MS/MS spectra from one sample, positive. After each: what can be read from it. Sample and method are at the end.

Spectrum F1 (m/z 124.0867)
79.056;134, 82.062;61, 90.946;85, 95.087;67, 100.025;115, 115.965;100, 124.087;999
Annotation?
Best ion formula, uncertain: C6H10N3+. tR 309 s.

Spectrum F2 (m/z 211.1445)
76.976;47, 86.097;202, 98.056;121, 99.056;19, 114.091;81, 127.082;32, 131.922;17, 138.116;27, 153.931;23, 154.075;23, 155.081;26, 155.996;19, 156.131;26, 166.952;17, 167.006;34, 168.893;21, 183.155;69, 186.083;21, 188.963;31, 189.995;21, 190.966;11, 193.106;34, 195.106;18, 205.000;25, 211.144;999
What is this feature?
Best ion formula, uncertain: C11H19N2O2+. tR 305 s.

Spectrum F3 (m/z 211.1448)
81.065;18, 86.097;119 [C5H12N+], 98.060;119 [C5H8NO+], 111.107;14, 114.091;17 [C6H12NO+], 115.933;17, 123.044;19 [C7H7O2+], 125.984;16, 128.978;11, 133.019;12, 134.015;9, 138.128;35 [C9H16N+], 145.002;16, 150.131;22, 151.093;14, 154.071;35, 155.135;20, 162.000;17, 163.999;20, 166.122;12 [C10H16NO+], 168.005;19, 168.141;11, 183.147;79 [C10H19N2O+], 184.144;23, 194.120;15, 196.044;22, 204.943;7, 211.144;999 [precursor]
What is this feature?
[M+H]+ of C11H18N2O2; a weak lead is Cyclo(proline-leucine), CC(C)CC1NC(=O)C2CCCN2C1=O or something close to it. Class: Carboxylic acids and derivatives. Confidence 0.56. tR 286 s.
Structure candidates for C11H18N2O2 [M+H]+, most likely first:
  Cyclo(proline-leucine), CC(C)CC1NC(=O)C2CCCN2C1=O, p=0.56
  CCCCC1NC(=O)C2CCCN2C1=O, p=0.09
  not listed, p=0.35

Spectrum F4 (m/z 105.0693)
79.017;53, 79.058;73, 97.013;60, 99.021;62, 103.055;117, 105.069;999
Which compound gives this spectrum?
Ion formula C8H9+; adduct and structure open. This scan alone may not settle the call. tR 291 s.

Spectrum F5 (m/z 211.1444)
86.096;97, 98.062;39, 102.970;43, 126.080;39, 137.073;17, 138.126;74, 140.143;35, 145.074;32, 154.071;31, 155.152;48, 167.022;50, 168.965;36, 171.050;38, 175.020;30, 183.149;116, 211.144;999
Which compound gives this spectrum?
[M+H]+ of C11H18N2O2; a weak lead is Cyclo(proline-leucine), CC(C)CC1NC(=O)C2CCCN2C1=O or something close to it. tR 306 s.

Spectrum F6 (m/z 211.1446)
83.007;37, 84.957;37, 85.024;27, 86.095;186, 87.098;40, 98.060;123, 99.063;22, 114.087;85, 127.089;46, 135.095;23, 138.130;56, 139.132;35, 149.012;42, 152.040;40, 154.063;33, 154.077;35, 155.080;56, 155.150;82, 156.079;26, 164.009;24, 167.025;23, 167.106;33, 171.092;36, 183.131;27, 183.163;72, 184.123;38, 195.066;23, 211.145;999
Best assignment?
[M+H]+ of C11H18N2O2; a weak lead is Cyclo(proline-leucine), CC(C)CC1NC(=O)C2CCCN2C1=O or something close to it. tR 297 s.

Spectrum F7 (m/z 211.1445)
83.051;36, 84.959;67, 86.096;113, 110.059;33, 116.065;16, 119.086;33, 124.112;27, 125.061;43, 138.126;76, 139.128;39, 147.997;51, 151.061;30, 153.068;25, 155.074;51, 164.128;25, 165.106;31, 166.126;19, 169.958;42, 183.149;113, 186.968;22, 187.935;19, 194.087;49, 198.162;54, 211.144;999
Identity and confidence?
Ion C11H19N2O2+, likely [M+H]+ of C11H18N2O2; structure open. tR 298 s.

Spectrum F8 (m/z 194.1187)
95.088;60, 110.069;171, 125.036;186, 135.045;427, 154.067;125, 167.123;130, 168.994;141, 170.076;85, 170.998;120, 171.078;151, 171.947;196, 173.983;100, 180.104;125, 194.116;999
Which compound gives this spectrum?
Best ion formula, uncertain: C11H16NO2+. This scan alone may not settle the call. tR 299 s.

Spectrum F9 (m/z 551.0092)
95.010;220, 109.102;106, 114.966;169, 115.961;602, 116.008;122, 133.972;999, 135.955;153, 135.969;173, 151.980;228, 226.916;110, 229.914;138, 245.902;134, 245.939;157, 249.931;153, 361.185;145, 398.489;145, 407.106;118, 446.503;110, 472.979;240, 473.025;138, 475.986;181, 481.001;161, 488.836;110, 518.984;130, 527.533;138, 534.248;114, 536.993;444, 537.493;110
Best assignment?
Losses from the precursor: CH4O to 518.984. tR 307 s.

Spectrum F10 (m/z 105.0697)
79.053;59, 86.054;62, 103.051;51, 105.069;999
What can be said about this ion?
Best ion formula, uncertain: C8H9+. tR 283 s.

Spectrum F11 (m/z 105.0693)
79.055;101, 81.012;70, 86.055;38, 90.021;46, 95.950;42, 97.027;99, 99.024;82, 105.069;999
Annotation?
Ion formula C8H9+; adduct and structure open. This scan alone may not settle the call. tR 306 s.

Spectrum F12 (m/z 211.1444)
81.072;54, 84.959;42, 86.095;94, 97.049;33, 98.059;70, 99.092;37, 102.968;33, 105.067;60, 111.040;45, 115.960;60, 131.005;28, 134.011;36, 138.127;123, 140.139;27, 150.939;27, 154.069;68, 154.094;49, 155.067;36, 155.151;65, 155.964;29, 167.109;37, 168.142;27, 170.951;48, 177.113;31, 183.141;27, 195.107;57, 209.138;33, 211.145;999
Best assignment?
Best ion formula, uncertain: C11H19N2O2+. tR 293 s.

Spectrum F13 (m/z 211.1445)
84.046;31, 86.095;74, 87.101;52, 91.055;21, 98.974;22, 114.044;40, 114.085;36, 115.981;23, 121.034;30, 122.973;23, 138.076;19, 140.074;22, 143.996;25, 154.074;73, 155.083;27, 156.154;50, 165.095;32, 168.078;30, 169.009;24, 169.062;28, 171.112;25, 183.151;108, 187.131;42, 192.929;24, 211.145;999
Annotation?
Best ion formula, uncertain: C11H19N2O2+. tR 292 s.

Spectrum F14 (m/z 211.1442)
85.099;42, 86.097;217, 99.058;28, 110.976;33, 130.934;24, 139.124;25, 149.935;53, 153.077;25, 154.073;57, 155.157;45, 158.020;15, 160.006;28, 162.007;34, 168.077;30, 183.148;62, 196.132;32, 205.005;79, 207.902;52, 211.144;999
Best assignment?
Ion C11H19N2O2+, likely [M+H]+ of C11H18N2O2; structure open. tR 307 s.

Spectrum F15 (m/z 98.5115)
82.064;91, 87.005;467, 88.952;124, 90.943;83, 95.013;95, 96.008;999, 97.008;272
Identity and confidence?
No confident match or formula. tR 299 s.

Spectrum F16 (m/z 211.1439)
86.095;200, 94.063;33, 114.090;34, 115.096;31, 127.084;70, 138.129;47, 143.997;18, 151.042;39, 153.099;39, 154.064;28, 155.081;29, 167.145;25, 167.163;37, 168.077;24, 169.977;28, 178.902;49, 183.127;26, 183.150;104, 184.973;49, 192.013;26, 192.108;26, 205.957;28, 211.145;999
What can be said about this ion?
Ion C11H19N2O2+, likely [M+H]+ of C11H18N2O2; structure open. tR 295 s.

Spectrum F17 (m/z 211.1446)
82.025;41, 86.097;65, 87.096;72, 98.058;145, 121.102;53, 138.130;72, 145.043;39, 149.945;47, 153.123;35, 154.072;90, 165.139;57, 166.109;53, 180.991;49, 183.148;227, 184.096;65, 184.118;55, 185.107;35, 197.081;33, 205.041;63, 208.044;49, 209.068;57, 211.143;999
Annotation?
Ion C11H19N2O2+, likely [M+H]+ of C11H18N2O2; structure open. tR 303 s.

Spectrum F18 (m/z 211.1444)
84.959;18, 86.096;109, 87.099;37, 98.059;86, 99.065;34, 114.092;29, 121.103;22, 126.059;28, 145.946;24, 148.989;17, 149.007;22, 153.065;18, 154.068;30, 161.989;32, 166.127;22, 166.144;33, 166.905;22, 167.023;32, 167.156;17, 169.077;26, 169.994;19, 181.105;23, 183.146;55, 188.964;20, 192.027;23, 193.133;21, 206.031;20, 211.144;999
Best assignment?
Ion C11H19N2O2+, likely [M+H]+ of C11H18N2O2; structure open. tR 282 s.

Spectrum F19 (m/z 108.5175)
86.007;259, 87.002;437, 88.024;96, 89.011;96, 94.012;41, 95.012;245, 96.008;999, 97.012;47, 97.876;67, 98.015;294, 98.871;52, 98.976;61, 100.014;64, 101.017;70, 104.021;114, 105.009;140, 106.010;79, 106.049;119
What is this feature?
Unassigned. tR 302 s.

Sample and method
Acquired on: maXis 4G
This injection: run type: blank
Dataset: AMG Bloom Attack
Repository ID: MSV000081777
